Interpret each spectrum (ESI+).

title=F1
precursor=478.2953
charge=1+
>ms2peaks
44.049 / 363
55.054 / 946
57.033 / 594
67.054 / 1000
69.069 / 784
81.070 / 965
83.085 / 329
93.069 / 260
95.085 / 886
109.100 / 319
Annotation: Ion C23H45NO7P+, likely [M+H]+ of C23H44NO7P; structure open. Class: Glycerophospholipids. RT 6.8 min.
Annotated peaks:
  m/z 109.100 C8H13+
  m/z 95.085 C7H11+
  m/z 93.069 C7H9+
  m/z 83.085 C6H11+
  m/z 81.070 C6H9+
  m/z 69.069 C5H9+
  m/z 67.054 C5H7+
  m/z 57.033 C3H5O+
  m/z 55.054 C4H7+
  m/z 44.049 C2H6N+

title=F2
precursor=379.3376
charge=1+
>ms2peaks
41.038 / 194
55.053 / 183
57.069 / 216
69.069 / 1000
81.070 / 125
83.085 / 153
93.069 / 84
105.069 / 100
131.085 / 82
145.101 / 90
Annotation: Ion formula C28H43+; adduct and structure open. Class: Steroids and steroid derivatives. This scan alone may not settle the call. RT 8.4 min.
Annotated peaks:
  m/z 145.101 C11H13+
  m/z 131.085 C10H11+
  m/z 105.069 C8H9+
  m/z 93.069 C7H9+
  m/z 83.085 C6H11+
  m/z 81.070 C6H9+
  m/z 69.069 C5H9+
  m/z 57.069 C4H9+
  m/z 55.053 C4H7+
  m/z 41.038 C3H5+
Candidates, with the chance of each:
  Ergosterol, CC(C)C(C)C=CC(C)C1CCC2C3=CC=C4CC(O)CCC4(C)C3CCC21C as [M+H-H2O]+: 23%
  CC(C)C(C)C=CC(C)C1CCC2C3C(O)C=C4CC(O)CCC4(C)C3CCC12C as [M+H-2H2O]+: 7%
  CC1=C(C=CC2=CCCC3(C)C2CCC3C(C)C=CC(C)C(C)C)CC(O)CC1 as [M+H-H2O]+: 4%
  ergosta-7,22-diene-3beta,6beta-diol, CC(C)C(C)C=CC(C)C1CCC2C3=CC(O)C4CC(O)CCC4(C)C3CCC21C as [M+H-2H2O]+: 3%
  none of these: 63%

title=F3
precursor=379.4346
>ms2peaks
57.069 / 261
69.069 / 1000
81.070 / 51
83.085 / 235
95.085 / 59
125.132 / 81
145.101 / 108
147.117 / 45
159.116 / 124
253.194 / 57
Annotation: Low-mass fragments fit 159.116 C12H15+, 145.101 C11H13+, 125.132 C9H17+, 95.085 C7H11+, 83.085 C6H11+, 81.070 C6H9+, 69.069 C5H9+, 57.069 C4H9+. Ranked ion formulas (unconfirmed): C27H55+ (score 0.43, explains 96%). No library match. RT 8.4 min.

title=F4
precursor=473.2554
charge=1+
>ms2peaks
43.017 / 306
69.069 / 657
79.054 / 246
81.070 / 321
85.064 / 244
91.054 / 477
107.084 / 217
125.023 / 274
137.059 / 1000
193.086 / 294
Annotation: Ion C27H37O7+, likely [M+H]+ of C27H36O7; structure open. RT 6.8 min.
Annotated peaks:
  m/z 193.086 C11H13O3+
  m/z 137.059 C8H9O2+
  m/z 125.023 C6H5O3+
  m/z 107.084 C8H11+
  m/z 91.054 C7H7+
  m/z 85.064 C5H9O+
  m/z 81.070 C6H9+
  m/z 79.054 C6H7+
  m/z 69.069 C5H9+
  m/z 43.017 C2H3O+

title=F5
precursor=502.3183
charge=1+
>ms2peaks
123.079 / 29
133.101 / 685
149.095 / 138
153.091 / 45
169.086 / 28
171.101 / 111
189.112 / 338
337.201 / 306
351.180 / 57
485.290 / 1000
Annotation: [M+NH4]+ of C29H40O6; best candidate, uncertain: CCCc1ccc(C2OC(C(O)CO)C3OC(c4ccc(CCC)cc4)OC(CCC)C3O2)cc1. RT 8.8 min.
Annotated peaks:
  m/z 485.290 C29H41O6+ loss of NH3
  m/z 351.180 C19H27O6+ loss of C10H17N
  m/z 337.201 C19H29O5+ loss of C10H15NO
  m/z 189.112 C9H17O4+
  m/z 171.101 C9H15O3+
  m/z 153.091 C9H13O2+
  m/z 149.095 C10H13O+
  m/z 133.101 C10H13+
Candidates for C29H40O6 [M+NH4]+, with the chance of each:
  CCCc1ccc(C2OC(C(O)CO)C3OC(c4ccc(CCC)cc4)OC(CCC)C3O2)cc1: 61%
  none of these: 39%

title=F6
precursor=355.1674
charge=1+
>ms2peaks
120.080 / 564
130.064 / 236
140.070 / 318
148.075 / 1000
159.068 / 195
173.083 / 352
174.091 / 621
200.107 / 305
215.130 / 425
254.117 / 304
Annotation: [M+H]+ of C20H22N2O4; best candidate, uncertain: Asperorydine H, CNc1cccc2c1C(=O)C1C3C(O)=C(C(C)=O)C(=O)N3C(C)(C)C1C2. RT 6.9 min.
Annotated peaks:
  m/z 254.117 C16H16NO2+ loss of C4H7NO2
  m/z 215.130 C14H17NO+•
  m/z 200.107 C13H14NO+ loss of C7H9NO3
  m/z 174.091 C11H12NO+ loss of C9H11NO3
  m/z 173.083 C11H11NO+•
  m/z 159.068 C10H9NO+•
  m/z 148.075 C9H10NO+
  m/z 140.070 C7H10NO2+
  m/z 130.064 C9H8N+
  m/z 120.080 C8H10N+
Candidates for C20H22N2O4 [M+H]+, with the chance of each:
  Asperorydine H, CNc1cccc2c1C(=O)C1C3C(O)=C(C(C)=O)C(=O)N3C(C)(C)C1C2: 52%
  none of these: 48%

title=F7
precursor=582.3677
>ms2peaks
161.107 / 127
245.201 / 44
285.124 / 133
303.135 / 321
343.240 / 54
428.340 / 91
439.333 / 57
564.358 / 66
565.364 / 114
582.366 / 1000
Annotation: Ranked ion formulas (unconfirmed): C28H58NO7P2+ (score 0.87, explains 93%). Top candidate: [M+H]+ of C28H57NO7P2. Assuming C28H58NO7P2+: assigned ions: 564.358 C28H56NO6P2+, 439.333 C26H48O3P+, 428.340 C21H52NO3P2+, 343.240 C19H36O3P+, 285.124 C14H22O4P+. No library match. RT 8.1 min.

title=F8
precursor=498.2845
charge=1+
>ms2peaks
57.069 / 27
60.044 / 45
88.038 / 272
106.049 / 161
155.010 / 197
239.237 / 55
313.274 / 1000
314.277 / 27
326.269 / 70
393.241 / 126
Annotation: Tentatively the lipid LPS 16:0 (C22H44NO9P, [M+H]+). RT 7.0 min.
Annotated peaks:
  m/z 393.241 C19H38O6P+ loss of C3H7NO3
  m/z 326.269 C19H36NO3+ loss of C3H9O6P
  m/z 313.274 C19H37O3+ loss of C3H8NO6P
  m/z 239.237 C16H31O+
  m/z 155.010 C3H8O5P+
  m/z 106.049 C3H8NO3+
  m/z 88.038 C3H6NO2+
  m/z 60.044 C2H6NO+

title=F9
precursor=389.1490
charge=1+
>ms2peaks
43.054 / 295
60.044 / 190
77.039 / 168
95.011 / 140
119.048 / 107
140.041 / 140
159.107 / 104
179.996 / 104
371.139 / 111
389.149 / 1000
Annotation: Ion C21H22N2NaO4+, likely [M+Na]+ of C21H22N2O4; structure open. This ion alone may not settle the call. RT 6.7 min.
Annotated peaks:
  m/z 389.149 C21H22N2NaO4+ (precursor)
  m/z 119.048 C8H7O+
  m/z 95.011 C3H4NaO2+
  m/z 77.039 C6H5+
  m/z 60.044 C2H6NO+
  m/z 43.054 C3H7+

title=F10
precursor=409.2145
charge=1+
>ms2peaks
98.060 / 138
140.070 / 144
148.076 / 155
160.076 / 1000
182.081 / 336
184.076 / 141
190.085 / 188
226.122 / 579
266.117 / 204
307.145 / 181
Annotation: Ion C24H29N2O4+, likely [M+H]+ of C24H28N2O4; structure open. RT 8.8 min.
Annotated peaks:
  m/z 307.145 C19H19N2O2+ loss of C5H10O2
  m/z 266.117 C17H16NO2+ loss of C7H13NO2
  m/z 226.122 C15H16NO+ loss of C9H13NO3
  m/z 190.085 C11H12NO2+
  m/z 184.076 C12H10NO+
  m/z 182.081 C9H12NO3+
  m/z 160.076 C10H10NO+
  m/z 148.076 C9H10NO+
  m/z 140.070 C7H10NO2+
  m/z 98.060 C5H8NO+

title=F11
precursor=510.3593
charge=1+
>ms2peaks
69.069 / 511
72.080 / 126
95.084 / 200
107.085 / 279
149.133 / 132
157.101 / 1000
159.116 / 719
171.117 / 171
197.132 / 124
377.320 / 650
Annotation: Ion C32H48NO4+, likely [M+H]+ of C32H47NO4; structure open. RT 8.0 min.
Annotated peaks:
  m/z 377.320 C28H41+ loss of C4H7NO4
  m/z 197.132 C15H17+
  m/z 171.117 C13H15+
  m/z 159.116 C12H15+
  m/z 157.101 C12H13+
  m/z 149.133 C11H17+
  m/z 107.085 C8H11+
  m/z 95.084 C7H11+
  m/z 72.080 C4H10N+
  m/z 69.069 C5H9+

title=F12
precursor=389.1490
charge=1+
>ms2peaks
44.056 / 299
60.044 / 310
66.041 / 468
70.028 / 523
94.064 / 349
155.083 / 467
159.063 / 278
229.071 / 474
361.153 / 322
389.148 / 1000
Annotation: Ion C21H22N2NaO4+, likely [M+Na]+ of C21H22N2O4; structure open. This ion alone may not settle the call. RT 7.2 min.
Annotated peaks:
  m/z 389.148 C21H22N2NaO4+ (precursor)
  m/z 361.153 C20H22N2NaO3+ loss of CO
  m/z 229.071 C14H10N2Na+ loss of C7H12O4
  m/z 159.063 C5H12NaO4+
  m/z 94.064 C6H8N+
  m/z 70.028 C3H4NO+
  m/z 60.044 C2H6NO+

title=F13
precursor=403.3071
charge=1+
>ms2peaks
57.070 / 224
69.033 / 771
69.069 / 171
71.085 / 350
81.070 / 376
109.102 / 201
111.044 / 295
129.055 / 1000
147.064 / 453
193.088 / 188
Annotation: [M+H]+ of C22H42O6; a weak lead is Span 40, CCCCCCCCCCCCCCCC(=O)OCC(O)C1OCC(O)C1O or something close to it. Class: Fatty Acyls. RT 7.8 min.
Annotated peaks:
  m/z 147.064 C6H11O4+
  m/z 129.055 C6H9O3+
  m/z 111.044 C6H7O2+
  m/z 81.070 C6H9+
  m/z 71.085 C5H11+
  m/z 69.069 C5H9+
  m/z 69.033 C4H5O+
  m/z 57.070 C4H9+
Candidates, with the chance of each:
  Span 40, CCCCCCCCCCCCCCCC(=O)OCC(O)C1OCC(O)C1O as [M+H]+: 63%
  CCCCCCCCCCCCCCCC(=O)OC(C(O)CO)C(O)C(O)CO as [M+H-H2O]+: 7%
  CCCCCCCCCCCCCCCC(=O)OC(CO)C(O)C(O)C(O)CO as [M+H-H2O]+: 6%
  2,3,4,5,6-pentahydroxyhexyl hexadecanoate, CCCCCCCCCCCCCCCC(=O)OCC(O)C(O)C(O)C(O)CO as [M+H-H2O]+: 5%
  CCCCCCCCCCCCCCCC(=O)OC(CO)C1OCC(O)C1O as [M+H]+: 4%
  none of these: 15%

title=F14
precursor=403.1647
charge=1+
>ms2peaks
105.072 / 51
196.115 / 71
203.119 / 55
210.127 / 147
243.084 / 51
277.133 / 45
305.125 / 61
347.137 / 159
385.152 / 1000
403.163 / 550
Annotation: Best ion formula, uncertain: C22H24N2NaO4+. This ion alone may not settle the call. RT 7.1 min.
Annotated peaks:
  m/z 403.163 C22H24N2NaO4+ (precursor)
  m/z 385.152 C22H22N2NaO3+ loss of H2O
  m/z 305.125 C17H18N2NaO2+ loss of C5H6O2
  m/z 277.133 C18H17N2O+ loss of C4H7NaO3
  m/z 210.127 C15H16N+ loss of C7H8NNaO4
  m/z 203.119 C12H15N2O+

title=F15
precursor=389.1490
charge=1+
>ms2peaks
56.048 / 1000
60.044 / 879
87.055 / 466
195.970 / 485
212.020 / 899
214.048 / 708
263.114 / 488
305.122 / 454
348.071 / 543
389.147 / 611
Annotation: Ion C21H22N2NaO4+, likely [M+Na]+ of C21H22N2O4; structure open. This ion alone may not settle the call. RT 8.1 min.
Annotated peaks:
  m/z 389.147 C21H22N2NaO4+ (precursor)
  m/z 263.114 C15H16N2NaO+ loss of C6H6O3
  m/z 87.055 C3H7N2O+
  m/z 60.044 C2H6NO+
  m/z 56.048 C3H6N+

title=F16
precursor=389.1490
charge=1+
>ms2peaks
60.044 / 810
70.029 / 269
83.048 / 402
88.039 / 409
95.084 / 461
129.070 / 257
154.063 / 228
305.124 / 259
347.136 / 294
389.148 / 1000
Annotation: Ion C21H22N2NaO4+, likely [M+Na]+ of C21H22N2O4; structure open. This ion alone may not settle the call. RT 6.3 min.
Annotated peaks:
  m/z 389.148 C21H22N2NaO4+ (precursor)
  m/z 347.136 C19H20N2NaO3+ loss of C2H2O
  m/z 305.124 C17H18N2NaO2+ loss of C4H4O2
  m/z 154.063 C9H9NNa+
  m/z 129.070 C10H9+
  m/z 95.084 C7H11+
  m/z 88.039 C3H6NO2+
  m/z 83.048 C5H7O+
  m/z 70.029 C3H4NO+
  m/z 60.044 C2H6NO+

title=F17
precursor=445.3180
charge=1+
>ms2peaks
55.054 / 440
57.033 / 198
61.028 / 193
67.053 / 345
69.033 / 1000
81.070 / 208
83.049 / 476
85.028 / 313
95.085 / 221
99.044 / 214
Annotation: Tentatively the lipid FA 18:2 ester of mannitol (C24H44O7, [M+H]+). RT 7.7 min.
Annotated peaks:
  m/z 99.044 C5H7O2+
  m/z 95.085 C7H11+
  m/z 85.028 C4H5O2+
  m/z 83.049 C5H7O+
  m/z 81.070 C6H9+
  m/z 69.033 C4H5O+
  m/z 67.053 C5H7+
  m/z 61.028 C2H5O2+
  m/z 57.033 C3H5O+
  m/z 55.054 C4H7+

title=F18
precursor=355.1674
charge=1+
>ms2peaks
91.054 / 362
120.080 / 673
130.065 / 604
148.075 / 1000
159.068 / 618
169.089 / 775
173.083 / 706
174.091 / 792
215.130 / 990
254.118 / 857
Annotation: [M+H]+ of C20H22N2O4; best candidate, uncertain: Asperorydine H, CNc1cccc2c1C(=O)C1C3C(O)=C(C(C)=O)C(=O)N3C(C)(C)C1C2. RT 7.4 min.
Annotated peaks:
  m/z 254.118 C16H16NO2+ loss of C4H7NO2
  m/z 215.130 C14H17NO+•
  m/z 174.091 C11H12NO+ loss of C9H11NO3
  m/z 173.083 C11H11NO+•
  m/z 169.089 C12H11N+•
  m/z 159.068 C10H9NO+•
  m/z 148.075 C9H10NO+
  m/z 130.065 C9H8N+
  m/z 120.080 C8H10N+
  m/z 91.054 C7H7+
Candidates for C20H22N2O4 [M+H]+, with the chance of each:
  Asperorydine H, CNc1cccc2c1C(=O)C1C3C(O)=C(C(C)=O)C(=O)N3C(C)(C)C1C2: 54%
  none of these: 46%

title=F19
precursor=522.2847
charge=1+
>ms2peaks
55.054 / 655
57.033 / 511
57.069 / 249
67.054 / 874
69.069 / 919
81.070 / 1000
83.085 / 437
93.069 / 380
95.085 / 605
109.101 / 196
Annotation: Tentatively the lipid LPS 18:2 (C24H44NO9P, [M+H]+). RT 6.7 min.
Annotated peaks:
  m/z 109.101 C8H13+
  m/z 95.085 C7H11+
  m/z 93.069 C7H9+
  m/z 83.085 C6H11+
  m/z 81.070 C6H9+
  m/z 69.069 C5H9+
  m/z 67.054 C5H7+
  m/z 57.069 C4H9+
  m/z 57.033 C3H5O+
  m/z 55.054 C4H7+

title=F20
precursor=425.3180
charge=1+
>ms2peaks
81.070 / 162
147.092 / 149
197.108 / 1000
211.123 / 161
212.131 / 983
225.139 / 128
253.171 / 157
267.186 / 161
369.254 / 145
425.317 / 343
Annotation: Ion C27H41N2O2+, likely [M+H]+ of C27H40N2O2; structure open. RT 6.8 min.
Annotated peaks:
  m/z 425.317 C27H41N2O2+ (precursor)
  m/z 369.254 C23H33N2O2+ loss of C4H8
  m/z 267.186 C18H23N2+ loss of C9H18O2
  m/z 253.171 C17H21N2+ loss of C10H20O2
  m/z 225.139 C15H17N2+
  m/z 212.131 C14H16N2+•
  m/z 211.123 C14H15N2+
  m/z 197.108 C13H13N2+
  m/z 147.092 C9H11N2+
  m/z 81.070 C6H9+

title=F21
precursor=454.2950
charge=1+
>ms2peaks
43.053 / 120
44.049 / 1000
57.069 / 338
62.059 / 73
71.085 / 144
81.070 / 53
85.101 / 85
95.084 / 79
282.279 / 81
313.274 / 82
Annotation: Tentatively the lipid LPE 16:0 (C21H44NO7P, [M+H]+). RT 7.1 min.
Annotated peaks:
  m/z 313.274 C19H37O3+ loss of C2H8NO4P
  m/z 282.279 C18H36NO+ loss of C3H9O6P
  m/z 95.084 C7H11+
  m/z 85.101 C6H13+
  m/z 81.070 C6H9+
  m/z 71.085 C5H11+
  m/z 62.059 C2H8NO+
  m/z 57.069 C4H9+
  m/z 44.049 C2H6N+
  m/z 43.053 C3H7+

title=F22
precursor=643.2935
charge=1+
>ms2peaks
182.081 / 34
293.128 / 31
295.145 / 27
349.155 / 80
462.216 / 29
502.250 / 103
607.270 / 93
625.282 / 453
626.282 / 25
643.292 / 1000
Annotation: Ranked ion formulas (unconfirmed): C26H47N2O16+ (score 0.28, explains 87%). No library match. RT 8.2 min.

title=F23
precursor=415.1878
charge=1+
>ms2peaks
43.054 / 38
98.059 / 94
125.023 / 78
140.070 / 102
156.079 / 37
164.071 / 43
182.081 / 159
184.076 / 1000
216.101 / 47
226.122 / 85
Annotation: Ranked ion formulas (unconfirmed): C22H27N2O6+ (score 0.40, explains 97%). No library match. RT 8.2 min.

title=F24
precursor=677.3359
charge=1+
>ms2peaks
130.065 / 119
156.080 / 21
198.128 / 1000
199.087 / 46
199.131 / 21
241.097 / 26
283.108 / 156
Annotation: Best ion formula, uncertain: C40H45N4O6+. This ion alone may not settle the call. RT 7.1 min.
Annotated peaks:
  m/z 283.108 C16H15N2O3+
  m/z 199.087 C12H11N2O+
  m/z 198.128 C14H16N+
  m/z 130.065 C9H8N+

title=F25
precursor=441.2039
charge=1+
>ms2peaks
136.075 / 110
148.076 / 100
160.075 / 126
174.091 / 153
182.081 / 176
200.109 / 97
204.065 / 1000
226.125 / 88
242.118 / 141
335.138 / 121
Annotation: Ion C24H29N2O6+, likely [M+H]+ of C24H28N2O6; structure open. This scan alone may not settle the call. RT 8.6 min.
Annotated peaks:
  m/z 335.138 C20H19N2O3+ loss of C4H10O3
  m/z 242.118 C15H16NO2+ loss of C9H13NO4
  m/z 204.065 C11H10NO3+
  m/z 182.081 C9H12NO3+
  m/z 174.091 C11H12NO+
  m/z 160.075 C10H10NO+
  m/z 148.076 C9H10NO+
  m/z 136.075 C8H10NO+

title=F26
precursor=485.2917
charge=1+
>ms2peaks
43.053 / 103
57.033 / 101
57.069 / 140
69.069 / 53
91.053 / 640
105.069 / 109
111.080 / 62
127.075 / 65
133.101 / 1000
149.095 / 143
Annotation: Likely CCCc1ccc(C2OC(C(O)CO)C3OC(c4ccc(CCC)cc4)OC(CCC)C3O2)cc1 or a close isomer (C29H40O6, [M+H]+). RT 8.8 min.
Annotated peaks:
  m/z 149.095 C10H13O+
  m/z 133.101 C10H13+
  m/z 127.075 C7H11O2+
  m/z 111.080 C7H11O+
  m/z 105.069 C8H9+
  m/z 91.053 C7H7+
  m/z 69.069 C5H9+
  m/z 57.069 C4H9+
  m/z 57.033 C3H5O+
  m/z 43.053 C3H7+
Candidates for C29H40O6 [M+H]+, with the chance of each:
  CCCc1ccc(C2OC(C(O)CO)C3OC(c4ccc(CCC)cc4)OC(CCC)C3O2)cc1: 48%
  CCCCC1OC(c2ccc(CCC)cc2)OC2C(C(O)CO)OC(c3ccc(CC)cc3)OC12 (in silico): 3%
  none of these: 49%

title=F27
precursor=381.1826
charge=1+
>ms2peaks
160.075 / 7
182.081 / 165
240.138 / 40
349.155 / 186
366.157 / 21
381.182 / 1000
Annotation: Ion C22H25N2O4+, likely [M+H]+ of C22H24N2O4; structure open. RT 8.2 min.
Annotated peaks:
  m/z 381.182 C22H25N2O4+ (precursor)
  m/z 366.157 C21H22N2O4+•
  m/z 349.155 C21H21N2O3+ loss of CH4O
  m/z 240.138 C16H18NO+ loss of C6H7NO3
  m/z 182.081 C9H12NO3+ loss of C13H13NO

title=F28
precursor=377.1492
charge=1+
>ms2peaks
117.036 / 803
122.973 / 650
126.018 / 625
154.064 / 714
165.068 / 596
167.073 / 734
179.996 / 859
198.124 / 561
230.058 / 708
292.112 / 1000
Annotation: Best ion formula, uncertain: C20H22N2NaO4+. This ion alone may not settle the call. RT 7.4 min.
Annotated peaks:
  m/z 230.058 C14H9NNaO+ loss of C6H13NO3
  m/z 198.124 C12H17NNa+ loss of C8H5NO4
  m/z 167.073 C12H9N+•
  m/z 165.068 C13H9+
  m/z 154.064 C11H8N+
  m/z 126.018 C5H4NO3+

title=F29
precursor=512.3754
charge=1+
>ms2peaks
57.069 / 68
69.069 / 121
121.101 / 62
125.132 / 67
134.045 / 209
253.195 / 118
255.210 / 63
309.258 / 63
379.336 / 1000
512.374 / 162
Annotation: Likely 1-(ergostan-3beta-yl)-aspartate, CC(C)C(C)C=CC(C)C1CCC2C3=CC=C4CC(OC(=O)C(N)CC(=O)O)CCC4(C)C3CCC21C (C32H49NO4, [M+H]+). Class: Steroids and steroid derivatives. RT 8.4 min.
Annotated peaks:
  m/z 512.374 C32H50NO4+ (precursor)
  m/z 379.336 C28H43+ loss of C4H7NO4
  m/z 309.258 C23H33+
  m/z 255.210 C19H27+
  m/z 253.195 C19H25+
  m/z 134.045 C4H8NO4+ (piece *OC(=O)C(N)CC(=O)O)
  m/z 125.132 C9H17+ (piece *C(C)C=CC(C)C(C)C)
  m/z 121.101 C9H13+
  m/z 69.069 C5H9+
  m/z 57.069 C4H9+
Candidates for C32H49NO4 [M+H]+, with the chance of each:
  1-(ergostan-3beta-yl)-aspartate, CC(C)C(C)C=CC(C)C1CCC2C3=CC=C4CC(OC(=O)C(N)CC(=O)O)CCC4(C)C3CCC21C: 72%
  none of these: 28%

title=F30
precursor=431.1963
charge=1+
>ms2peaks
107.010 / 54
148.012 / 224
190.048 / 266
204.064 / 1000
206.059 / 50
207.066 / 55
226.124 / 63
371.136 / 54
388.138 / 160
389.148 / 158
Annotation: Ion C24H28N2NaO4+, likely [M+Na]+ of C24H28N2O4; structure open. This ion alone may not settle the call. RT 8.6 min.
Annotated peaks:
  m/z 389.148 C21H22N2NaO4+ loss of C3H6
  m/z 388.138 C21H21N2NaO4+•
  m/z 371.136 C21H20N2NaO3+ loss of C3H8O
  m/z 207.066 C11H11O4+
  m/z 206.059 C14H8NO+
  m/z 190.048 C8H9NNaO3+
  m/z 148.012 C6H5NaO3+•

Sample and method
Organisms in the study include: Aspergillus parvulus, Aspergillus christenseniae, Talaromyces islandicus, Penicillium cf. griseofulvum
Mass spectrometer: 6545 Q-TOF LC/MS
Project: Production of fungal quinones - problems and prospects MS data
